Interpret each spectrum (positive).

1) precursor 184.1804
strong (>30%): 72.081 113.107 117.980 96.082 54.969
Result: Likely formula C10H21N3 ([M+H]+, ion C10H22N3+). Confidence 0.79. Observed at 12.1 min. Energy setting: 50.
Peaks:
113.107 C6H13N2+ (C4H9N lost)
96.082 C6H10N+ (C4H12N2 lost)
72.081 C4H10N+

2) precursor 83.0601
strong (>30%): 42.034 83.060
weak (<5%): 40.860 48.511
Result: Composition C4H7N2+; not identified further. This scan alone may not settle the call. Confidence 0.97. Observed at 12.1 min. Energy setting: 50.
Peaks:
83.060 precursor
42.034 C2H4N+ (C2H3N lost)

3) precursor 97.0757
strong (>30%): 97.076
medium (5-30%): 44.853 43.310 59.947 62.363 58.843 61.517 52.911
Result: Composition C5H9N2+; not identified further. This scan alone may not settle the call. Observed at 12.1 min. Energy setting: 50.

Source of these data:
Instrument: Thermo Orbitrap Exploris 240
Run details: run type: blank
Study: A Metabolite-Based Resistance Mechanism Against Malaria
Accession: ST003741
